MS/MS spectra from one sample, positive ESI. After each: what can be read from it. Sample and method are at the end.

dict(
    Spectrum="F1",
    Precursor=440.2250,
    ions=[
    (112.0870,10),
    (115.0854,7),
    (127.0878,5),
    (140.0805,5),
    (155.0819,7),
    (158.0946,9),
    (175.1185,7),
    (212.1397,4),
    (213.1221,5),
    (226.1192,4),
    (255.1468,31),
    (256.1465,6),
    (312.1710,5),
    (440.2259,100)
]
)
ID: Likely formula C18H29N7O6 ([M+H]+, ion C18H30N7O6+). Class: Polypeptides. Confidence 0.88. tR 1.0 min.
Candidates for C18H29N7O6 [M+H]+, with the chance of each: N=C(N)NCCCC(NC(=O)C1CCCN1C(=O)CNC(=O)C1CCC(=O)N1)C(=O)O (in silico) 0.16 | not listed 0.84

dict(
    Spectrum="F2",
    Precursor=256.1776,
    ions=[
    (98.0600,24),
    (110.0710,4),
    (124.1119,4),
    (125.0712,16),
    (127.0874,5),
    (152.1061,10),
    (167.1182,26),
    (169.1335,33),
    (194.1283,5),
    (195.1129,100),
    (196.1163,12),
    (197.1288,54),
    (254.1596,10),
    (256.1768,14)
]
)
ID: Tentative composition C11H22N5O2+. Class: Carboxylic acids and derivatives. Confidence 0.67. tR 1.0 min.
Candidates for C11H21N5O2 [M+H]+, with the chance of each: CC(C)C1NC(=O)C(CCCNC(=N)N)NC1=O (in silico) 0.16 | not listed 0.84

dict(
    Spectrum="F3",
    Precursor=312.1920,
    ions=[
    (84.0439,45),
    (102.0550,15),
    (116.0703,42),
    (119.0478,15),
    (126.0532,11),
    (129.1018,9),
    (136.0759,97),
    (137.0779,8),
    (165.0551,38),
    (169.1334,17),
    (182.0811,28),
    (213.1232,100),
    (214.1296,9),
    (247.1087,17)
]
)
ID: Tentative composition C15H26N3O4+. Class: Carboxylic acids and derivatives. Confidence 0.55. tR 1.0 min.

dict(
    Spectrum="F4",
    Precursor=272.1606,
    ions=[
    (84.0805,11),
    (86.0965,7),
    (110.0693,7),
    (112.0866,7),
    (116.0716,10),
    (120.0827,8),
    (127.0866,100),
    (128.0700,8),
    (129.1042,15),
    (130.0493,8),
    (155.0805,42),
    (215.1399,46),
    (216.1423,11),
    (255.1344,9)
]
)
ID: The ion is C12H22N3O4+. This scan alone may not settle the call. Confidence 0.97. tR 1.0 min.
Candidates for C12H21N3O4 [M+H]+, with the chance of each: Gly-Pro-Val, CC(C)C(NC(=O)C1CCCN1C(=O)CN)C(=O)O 0.20 | not listed 0.80

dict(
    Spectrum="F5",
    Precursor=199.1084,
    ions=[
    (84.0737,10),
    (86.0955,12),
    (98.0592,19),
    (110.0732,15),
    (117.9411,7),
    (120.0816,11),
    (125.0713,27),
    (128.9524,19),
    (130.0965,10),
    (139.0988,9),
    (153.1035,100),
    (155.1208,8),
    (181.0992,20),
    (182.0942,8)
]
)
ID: Tentative composition C9H15N2O3+. tR 1.0 min.

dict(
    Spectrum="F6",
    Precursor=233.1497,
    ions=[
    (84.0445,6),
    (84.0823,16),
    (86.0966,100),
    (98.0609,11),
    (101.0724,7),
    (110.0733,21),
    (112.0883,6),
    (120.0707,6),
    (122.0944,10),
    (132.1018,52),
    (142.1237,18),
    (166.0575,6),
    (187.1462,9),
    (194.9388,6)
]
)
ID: Likely formula C10H20N2O4 ([M+H]+, ion C10H21N2O4+). Class: Carboxylic acids and derivatives. Confidence 0.80. tR 1.1 min.

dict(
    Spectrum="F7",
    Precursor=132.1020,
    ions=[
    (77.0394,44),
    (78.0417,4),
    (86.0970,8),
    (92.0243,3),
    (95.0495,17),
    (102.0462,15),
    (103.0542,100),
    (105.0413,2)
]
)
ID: Tentative composition C6H14NO2+. Some main peaks are unassigned, so the spectrum may be mixed. tR 1.1 min.

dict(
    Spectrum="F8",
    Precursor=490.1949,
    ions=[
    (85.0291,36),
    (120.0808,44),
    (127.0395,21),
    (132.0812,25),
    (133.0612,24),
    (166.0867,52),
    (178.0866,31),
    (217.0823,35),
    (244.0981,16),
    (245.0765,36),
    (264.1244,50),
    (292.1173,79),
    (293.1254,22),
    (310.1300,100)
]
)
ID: Tentative composition C21H32NO12+. This scan alone may not settle the call. Confidence 0.64. tR 1.1 min.

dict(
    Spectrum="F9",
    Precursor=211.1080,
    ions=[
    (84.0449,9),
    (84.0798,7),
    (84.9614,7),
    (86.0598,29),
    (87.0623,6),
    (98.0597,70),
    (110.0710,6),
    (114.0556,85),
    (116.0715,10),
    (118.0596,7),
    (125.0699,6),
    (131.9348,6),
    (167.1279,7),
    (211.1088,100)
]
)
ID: Tentatively Cyclic-Pro-hyp, O=C1C2CC(O)CN2C(=O)C2CCCN12 or a related isomer (C10H14N2O3, [M+H]+). Class: Carboxylic acids and derivatives. Confidence 0.60. tR 1.2 min.
Candidates for C10H14N2O3 [M+H]+, with the chance of each: Cyclic-Pro-hyp, O=C1C2CC(O)CN2C(=O)C2CCCN12 0.60 | not listed 0.40

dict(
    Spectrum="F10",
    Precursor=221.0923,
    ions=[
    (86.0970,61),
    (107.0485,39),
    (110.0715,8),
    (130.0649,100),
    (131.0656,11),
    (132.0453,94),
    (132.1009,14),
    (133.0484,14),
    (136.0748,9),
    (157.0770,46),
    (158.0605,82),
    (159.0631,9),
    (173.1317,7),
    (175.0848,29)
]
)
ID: Likely formula C11H12N2O3 ([M+H]+, ion C11H13N2O3+). Class: Indoles and derivatives. This scan alone may not settle the call. Confidence 0.93. tR 1.2 min.
Candidates for C11H12N2O3 [M+H]+, with the chance of each: Oxindolylalanine, NC(CC1C(=O)Nc2ccccc21)C(=O)O 0.35 | 2-amino-3-(3-hydroxyindol-3-yl)propanoic acid, NC(CC1(O)C=Nc2ccccc21)C(=O)O 0.05 | 2-(3-amino-2-oxo-3,4-dihydro-1H-quinolin-4-yl)acetic acid, NC1C(=O)Nc2ccccc2C1CC(=O)O 0.04 | not listed 0.56

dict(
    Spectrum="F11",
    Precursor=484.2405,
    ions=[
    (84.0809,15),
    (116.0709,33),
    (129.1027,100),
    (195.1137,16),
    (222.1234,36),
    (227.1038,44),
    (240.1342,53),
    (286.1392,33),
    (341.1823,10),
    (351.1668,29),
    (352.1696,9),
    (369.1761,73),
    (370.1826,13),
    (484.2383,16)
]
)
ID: Peaks explained: 369.1761 C16H25N4O6+, 240.1342 C11H18N3O3+, 129.1027 C6H13N2O+. Likely formula C21H33N5O8 ([M+H]+, ion C21H34N5O8+). Confidence 0.84. tR 1.2 min.
Candidates, with the chance of each: NCCCCC(NC(=O)C1CCC(=O)N1)C(=O)NC(CCC(=O)O)C(=O)N1CCCC1C(=O)O as [M+H]+ (in silico) 0.07 | NCCCCC(NC(=O)C(N)CCC(=O)O)C(=O)NC(CCC(=O)O)C(=O)N1CCCC1C(=O)O as [M+H-H2O]+ (in silico) 0.05 | not listed 0.88

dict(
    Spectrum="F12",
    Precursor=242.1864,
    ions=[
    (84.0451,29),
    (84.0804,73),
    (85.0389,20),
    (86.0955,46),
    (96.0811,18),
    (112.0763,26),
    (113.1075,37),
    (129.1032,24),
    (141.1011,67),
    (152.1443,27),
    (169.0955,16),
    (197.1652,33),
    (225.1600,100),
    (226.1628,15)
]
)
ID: Likely formula C12H23N3O2 ([M+H]+, ion C12H24N3O2+). Confidence 0.71. tR 1.3 min.
Candidates for C12H23N3O2 [M+H]+, with the chance of each: 3-(4-aminobutyl)-6-(2-methylpropyl)piperazine-2,5-dione, CC(C)CC1NC(=O)C(CCCCN)NC1=O 0.40 | 3-(4-aminobutyl)-6-[(2S)-butan-2-yl]piperazine-2,5-dione, CCC(C)C1NC(=O)C(CCCCN)NC1=O (in silico) 0.10 | not listed 0.50

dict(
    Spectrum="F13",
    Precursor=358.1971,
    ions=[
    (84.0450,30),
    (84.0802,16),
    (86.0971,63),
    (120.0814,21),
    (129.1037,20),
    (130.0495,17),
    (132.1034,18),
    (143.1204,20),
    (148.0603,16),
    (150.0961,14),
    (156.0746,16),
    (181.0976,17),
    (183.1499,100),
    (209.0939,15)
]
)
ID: Fragments: 183.1499 C10H19N2O+, 120.0814 C8H10N+, 86.0971 C5H12N+, 84.0450 C4H6NO+. Tentative composition C16H28N3O6+. Confidence 0.70. tR 1.3 min.
Candidates for C16H27N3O6 [M+H]+, with the chance of each: Pro-Ile-Glu, CCC(C)C(NC(=O)C1CCCN1)C(=O)NC(CCC(=O)O)C(=O)O 0.32 | Leu-Pro-Glu, CC(C)CC(N)C(=O)N1CCCC1C(=O)NC(CCC(=O)O)C(=O)O 0.07 | not listed 0.61

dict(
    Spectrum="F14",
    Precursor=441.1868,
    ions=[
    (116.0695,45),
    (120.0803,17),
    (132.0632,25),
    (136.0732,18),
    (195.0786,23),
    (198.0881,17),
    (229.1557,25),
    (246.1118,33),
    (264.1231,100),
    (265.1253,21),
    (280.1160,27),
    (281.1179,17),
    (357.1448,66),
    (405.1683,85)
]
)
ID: Likely formula C20H28N2O9 ([M+H]+, ion C20H29N2O9+). Class: Carboxylic acids and derivatives. This scan alone may not settle the call. Confidence 0.88. tR 1.3 min.
Candidates for C20H28N2O9 [M+H]+, with the chance of each: O=C(CNC(Cc1ccc(O)cc1)C(=O)N1CCCC1C(=O)O)C(O)C(O)C(O)CO (in silico) 0.06 | O=C(O)C1CCCN1C(=O)C(Cc1ccc(O)cc1)NCC1(O)OC(CO)C(O)C1O (in silico) 0.05 | not listed 0.89

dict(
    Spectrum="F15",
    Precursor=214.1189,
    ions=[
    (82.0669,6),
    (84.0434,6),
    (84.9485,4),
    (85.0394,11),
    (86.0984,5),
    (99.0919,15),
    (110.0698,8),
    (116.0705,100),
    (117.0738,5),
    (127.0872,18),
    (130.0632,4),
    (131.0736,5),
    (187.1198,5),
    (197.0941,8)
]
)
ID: Fragment formulas: 127.0872 C6H11N2O+, 116.0705 C5H10NO2+. Likely formula C9H15N3O3 ([M+H]+, ion C9H16N3O3+). Class: Carboxylic acids and derivatives. Confidence 0.81. tR 1.3 min.

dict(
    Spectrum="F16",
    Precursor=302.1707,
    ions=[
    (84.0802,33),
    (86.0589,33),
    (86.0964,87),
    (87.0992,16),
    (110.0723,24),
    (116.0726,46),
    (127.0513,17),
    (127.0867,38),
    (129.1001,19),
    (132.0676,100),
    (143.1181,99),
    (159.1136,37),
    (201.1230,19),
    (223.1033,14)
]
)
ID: Fragment formulas: 201.1230 C9H17N2O3+, 159.1136 C7H15N2O2+, 143.1181 C7H15N2O+, 127.0867 C6H11N2O+, 86.0964 C5H12N+, 84.0802 C5H10N+. Tentative composition C13H24N3O5+. Confidence 0.79. tR 1.3 min.
Candidates for C13H23N3O5 [M+H]+, with the chance of each: CC(C)CC(NC(=O)CN)C(=O)N1CC(O)CC1C(=O)O 0.21 | CC(C)CC(N)C(=O)NCC(=O)N1CC(O)CC1C(=O)O (in silico) 0.03 | CCC(C)C(NC(=O)CN)C(=O)N1CC(O)CC1C(=O)O (in silico) 0.03 | not listed 0.73

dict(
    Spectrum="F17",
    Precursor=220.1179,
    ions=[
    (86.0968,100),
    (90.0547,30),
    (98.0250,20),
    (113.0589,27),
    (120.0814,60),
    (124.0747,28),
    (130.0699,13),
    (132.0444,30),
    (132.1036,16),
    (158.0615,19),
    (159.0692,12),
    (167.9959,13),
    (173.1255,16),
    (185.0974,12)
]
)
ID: Tentatively pantothenic acid, CC(C)(CO)C(O)C(=O)NCCC(=O)O (C9H17NO5, [M+H]+). Confidence 0.56. tR 1.4 min.
Candidates for C9H17NO5 [M+H]+, with the chance of each: pantothenic acid, CC(C)(CO)C(O)C(=O)NCCC(=O)O 0.56 | Hyacinthacine c4, CC1C(O)C(O)C2C(O)C(O)C(CO)N12 0.08 | not listed 0.36

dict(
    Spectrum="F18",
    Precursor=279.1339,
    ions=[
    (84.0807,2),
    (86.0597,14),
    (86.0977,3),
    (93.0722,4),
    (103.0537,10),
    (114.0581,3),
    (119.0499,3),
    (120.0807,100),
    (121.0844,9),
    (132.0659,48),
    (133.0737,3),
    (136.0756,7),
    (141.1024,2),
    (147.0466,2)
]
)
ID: Likely formula C14H18N2O4 ([M+H]+, ion C14H19N2O4+). Class: Carboxylic acids and derivatives. This scan alone may not settle the call. Confidence 0.85. tR 1.4 min.
Candidates for C14H18N2O4 [M+H]+, with the chance of each: tyrosyl-proline, NC(Cc1ccc(O)cc1)C(=O)N1CCCC1C(=O)O 0.11 | C=CCC(NC(=O)C(N)Cc1ccc(O)cc1)C(=O)O 0.05 | not listed 0.84

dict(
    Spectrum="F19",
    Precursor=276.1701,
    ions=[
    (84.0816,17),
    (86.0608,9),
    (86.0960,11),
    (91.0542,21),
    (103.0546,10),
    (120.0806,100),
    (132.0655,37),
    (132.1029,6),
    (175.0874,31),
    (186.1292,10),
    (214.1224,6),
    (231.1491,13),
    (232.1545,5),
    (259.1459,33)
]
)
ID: Likely formula C15H21N3O2 ([M+H]+, ion C15H22N3O2+). This scan alone may not settle the call. Confidence 0.77. tR 1.4 min.
Candidates for C15H21N3O2 [M+H]+, with the chance of each: 3-(4-aminobutyl)-6-benzylpiperazine-2,5-dione, NCCCCC1NC(=O)C(Cc2ccccc2)NC1=O 0.16 | not listed 0.84

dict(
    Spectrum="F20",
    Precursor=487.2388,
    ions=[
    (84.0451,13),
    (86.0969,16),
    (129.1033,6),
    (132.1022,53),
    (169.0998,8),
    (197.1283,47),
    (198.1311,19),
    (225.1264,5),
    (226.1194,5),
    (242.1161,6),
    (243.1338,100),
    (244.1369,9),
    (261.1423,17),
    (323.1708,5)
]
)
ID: Likely formula C21H34N4O9 ([M+H]+, ion C21H35N4O9+). Confidence 0.79. tR 1.4 min.

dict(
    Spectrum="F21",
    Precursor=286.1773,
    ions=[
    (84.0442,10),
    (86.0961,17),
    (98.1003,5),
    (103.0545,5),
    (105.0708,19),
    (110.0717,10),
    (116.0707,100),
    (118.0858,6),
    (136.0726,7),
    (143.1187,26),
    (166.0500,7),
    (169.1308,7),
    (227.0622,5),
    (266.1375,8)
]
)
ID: Fragments: 143.1187 C7H15N2O+, 116.0707 C5H10NO2+. Likely formula C13H23N3O4 ([M+H]+, ion C13H24N3O4+). Class: Carboxylic acids and derivatives. Confidence 0.77. tR 1.4 min.
Candidates for C13H23N3O4 [M+H]+, with the chance of each: CC(C)CC(N)C(=O)NCC(=O)N1CCCC1C(=O)O 0.22 | Gly-Leu-Pro, CC(C)CC(NC(=O)CN)C(=O)N1CCCC1C(=O)O 0.11 | Gly-Ile-Pro, CCC(C)C(NC(=O)CN)C(=O)N1CCCC1C(=O)O 0.09 | Ile-Gly-Pro, CCC(C)C(N)C(=O)NCC(=O)N1CCCC1C(=O)O 0.07 | Val-Ala-Pro, CC(NC(=O)C(N)C(C)C)C(=O)N1CCCC1C(=O)O 0.06 | not listed 0.45

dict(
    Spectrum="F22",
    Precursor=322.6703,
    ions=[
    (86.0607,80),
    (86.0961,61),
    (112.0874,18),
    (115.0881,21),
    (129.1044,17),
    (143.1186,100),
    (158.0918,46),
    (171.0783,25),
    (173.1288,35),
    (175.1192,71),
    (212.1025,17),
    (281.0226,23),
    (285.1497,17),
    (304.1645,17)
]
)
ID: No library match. No formula scored well. Low-mass fragments fit 86.0961 C5H12N+, 86.0607 C4H8NO+. tR 1.4 min.

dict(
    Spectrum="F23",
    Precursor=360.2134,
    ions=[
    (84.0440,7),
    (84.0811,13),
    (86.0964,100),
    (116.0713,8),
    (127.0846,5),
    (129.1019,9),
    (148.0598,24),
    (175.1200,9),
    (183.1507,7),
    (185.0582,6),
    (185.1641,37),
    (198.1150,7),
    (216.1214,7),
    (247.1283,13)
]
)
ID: Tentatively Leu-Val-Glu, CC(C)CC(N)C(=O)NC(C(=O)NC(CCC(=O)O)C(=O)O)C(C)C or a related isomer (C16H29N3O6, [M+H]+). Confidence 0.51. tR 1.5 min.
Candidates for C16H29N3O6 [M+H]+, with the chance of each: Leu-Val-Glu, CC(C)CC(N)C(=O)NC(C(=O)NC(CCC(=O)O)C(=O)O)C(C)C 0.28 | Ile-Val-Glu, CCC(C)C(N)C(=O)NC(C(=O)NC(CCC(=O)O)C(=O)O)C(C)C 0.13 | not listed 0.59

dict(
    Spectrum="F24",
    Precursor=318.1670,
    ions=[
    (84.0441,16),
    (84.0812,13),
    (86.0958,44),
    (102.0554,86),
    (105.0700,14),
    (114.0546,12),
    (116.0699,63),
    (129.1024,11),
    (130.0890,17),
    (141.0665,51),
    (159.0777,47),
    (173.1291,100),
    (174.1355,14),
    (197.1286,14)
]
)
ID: Likely formula C13H23N3O6 ([M+H]+, ion C13H24N3O6+). This scan alone may not settle the call. Confidence 0.87. tR 1.5 min.
Candidates for C13H23N3O6 [M+H]+, with the chance of each: Gly-Glu-Leu, CC(C)CC(NC(=O)C(CCC(=O)O)NC(=O)CN)C(=O)O 0.10 | Gly-Glu-Ile, CCC(C)C(NC(=O)C(CCC(=O)O)NC(=O)CN)C(=O)O 0.06 | not listed 0.84

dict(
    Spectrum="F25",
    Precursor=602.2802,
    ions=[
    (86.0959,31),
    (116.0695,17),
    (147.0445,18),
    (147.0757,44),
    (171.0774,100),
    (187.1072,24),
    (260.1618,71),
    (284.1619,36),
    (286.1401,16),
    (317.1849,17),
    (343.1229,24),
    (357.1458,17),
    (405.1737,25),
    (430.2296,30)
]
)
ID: Likely formula C24H39N7O11 ([M+H]+, ion C24H40N7O11+). This scan alone may not settle the call. Confidence 0.81. tR 1.5 min.

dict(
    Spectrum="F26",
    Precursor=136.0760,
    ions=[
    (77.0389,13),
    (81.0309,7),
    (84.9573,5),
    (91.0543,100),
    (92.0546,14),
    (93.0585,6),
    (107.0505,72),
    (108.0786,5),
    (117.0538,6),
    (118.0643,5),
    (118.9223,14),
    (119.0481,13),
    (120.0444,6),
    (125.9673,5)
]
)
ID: The ion is C8H10NO+. This scan alone may not settle the call. Confidence 0.98. tR 1.6 min.

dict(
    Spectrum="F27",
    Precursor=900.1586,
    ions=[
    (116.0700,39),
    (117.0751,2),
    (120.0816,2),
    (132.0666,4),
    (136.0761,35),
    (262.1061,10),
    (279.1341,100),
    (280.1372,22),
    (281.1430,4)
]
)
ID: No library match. No formula scored well. Low-mass fragments fit 136.0761 C8H10NO+, 116.0700 C5H10NO2+. tR 1.6 min.

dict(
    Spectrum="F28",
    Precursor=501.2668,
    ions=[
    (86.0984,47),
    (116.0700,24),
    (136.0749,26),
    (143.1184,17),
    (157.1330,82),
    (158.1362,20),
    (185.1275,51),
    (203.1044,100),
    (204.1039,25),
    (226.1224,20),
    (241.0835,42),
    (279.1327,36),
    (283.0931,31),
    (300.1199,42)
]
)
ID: Fragments: 300.1199 C12H18N3O6+, 203.1044 C9H11N6+, 157.1330 C8H17N2O+. Tentative composition C21H37N6O8+. Confidence 0.55. tR 1.6 min.
Candidates for C21H36N6O8 [M+H]+, with the chance of each: CC(C)CC(NC(=O)C(C)N)C(=O)NC(CC(N)=O)C(=O)NC(CO)C(=O)N1CCCC1C(=O)O 0.14 | CCC(C)C(N)C(=O)NC(C)C(=O)NCC(=O)NCC(=O)N1CCCC1C(=O)NC(CO)C(=O)O 0.06 | not listed 0.80

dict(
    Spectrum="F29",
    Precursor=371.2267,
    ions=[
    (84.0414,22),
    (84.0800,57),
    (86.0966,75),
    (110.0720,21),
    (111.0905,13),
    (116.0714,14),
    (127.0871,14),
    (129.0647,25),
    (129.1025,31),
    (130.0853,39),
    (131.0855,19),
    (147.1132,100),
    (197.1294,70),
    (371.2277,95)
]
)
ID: Tentative composition C17H31N4O5+. This scan alone may not settle the call. Confidence 0.90. tR 1.6 min.

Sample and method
Organism or sample type: Bacteroides dorei
MS platform: maXis
Extract: methanol
Material: bacterial culture
Time: 72 h anaerobic incubation
Medium: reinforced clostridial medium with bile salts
Strain: Bacteroides dorei CL03T12C01
Method: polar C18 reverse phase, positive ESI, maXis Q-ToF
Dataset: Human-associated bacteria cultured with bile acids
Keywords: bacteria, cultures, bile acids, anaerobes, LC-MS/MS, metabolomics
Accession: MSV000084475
